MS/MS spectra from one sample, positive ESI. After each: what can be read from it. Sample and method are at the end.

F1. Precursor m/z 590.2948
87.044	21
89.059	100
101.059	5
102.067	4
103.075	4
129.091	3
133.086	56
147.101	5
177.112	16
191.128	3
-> Best ion formula, uncertain: C26H49KNO11+. Another ion of the same compound would help confirm this. (p = 0.80). Eluted at 410 s.

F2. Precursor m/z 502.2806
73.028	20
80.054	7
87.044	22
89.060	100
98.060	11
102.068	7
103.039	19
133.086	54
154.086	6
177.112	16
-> Fragment formulas: 87.044 C4H7O2+, 73.028 C3H5O2+. Best ion formula, uncertain: C28H40NO7+. (p = 0.76). Eluted at 412 s.

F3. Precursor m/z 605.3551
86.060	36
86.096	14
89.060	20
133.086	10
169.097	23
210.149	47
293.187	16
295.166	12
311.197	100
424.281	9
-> Fragment formulas: 311.197 C16H27N2O4+, 210.149 C12H20NO2+. Best ion formula, uncertain: C31H49N4O8+. (p = 0.53). Eluted at 415 s.

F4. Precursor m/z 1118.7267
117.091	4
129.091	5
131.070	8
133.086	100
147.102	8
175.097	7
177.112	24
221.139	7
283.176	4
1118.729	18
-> Low-mass fragments fit 147.102 C7H15O3+, 131.070 C6H11O3+. Eluted at 410 s.

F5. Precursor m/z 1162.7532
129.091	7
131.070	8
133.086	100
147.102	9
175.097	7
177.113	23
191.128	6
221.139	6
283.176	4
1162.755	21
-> Low-mass fragments fit 147.102 C7H15O3+, 131.070 C6H11O3+, 129.091 C7H13O2+. Eluted at 409 s.

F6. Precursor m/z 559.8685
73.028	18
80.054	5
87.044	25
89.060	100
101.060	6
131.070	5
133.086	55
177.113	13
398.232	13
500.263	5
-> Low-mass fragments fit 131.070 C6H11O3+, 101.060 C5H9O2+, 89.060 C4H9O2+, 87.044 C4H7O2+, 73.028 C3H5O2+. Eluted at 413 s.

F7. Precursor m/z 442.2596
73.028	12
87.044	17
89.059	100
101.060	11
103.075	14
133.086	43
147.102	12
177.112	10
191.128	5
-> Best ion formula, uncertain: C26H36NO5+. Another ion of the same compound would help confirm this. (p = 0.86). Eluted at 411 s.

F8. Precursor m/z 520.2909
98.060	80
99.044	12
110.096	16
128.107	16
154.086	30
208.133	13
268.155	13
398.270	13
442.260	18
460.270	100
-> Losses from the precursor: C2H4O2 to 460.270. Fragment formulas: 460.270 C26H38NO6+, 442.260 C26H36NO5+, 154.086 C8H12NO2+, 98.060 C5H8NO+. [M+H]+ of C28H41NO8; a weak lead is CC(=O)OC(C)C=CC(=O)NC1CC(C)C(CC=C(C)C=CC2OC(CC=O)CC3(CO3)C2O)OC1C or something close to it. (p = 0.51). Eluted at 411 s.
Candidates, with the chance of each: Thailanstatin D, CC(=O)OC(C)C=CC(=O)NC1CC(C)C(CC=C(C)C=CC2CC3(CO3)CC(CC(=O)O)O2)OC1C as [M+H]+ (20%); CC(=O)OC(C)C=CC(=O)NC1CC(C)C(CC=C(C)C=CC2OC(CC(=O)O)CC(CO)C2O)OC1C as [M+H-H2O]+ (4%); CC(=O)OC(C)C=CC(=O)NC1CC(C)C(CC=C(C)C=CC2OC(CC=O)CC3(CO3)C2O)OC1C as [M+H]+ (4%); not listed (72%)

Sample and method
Species: Burkholderia
Mass spectrometer: Orbitrap ID-X
Genotype: empty vector control
Method: Orbitrap ID-X LC-MS/MS
Extract: XAD resin
Project: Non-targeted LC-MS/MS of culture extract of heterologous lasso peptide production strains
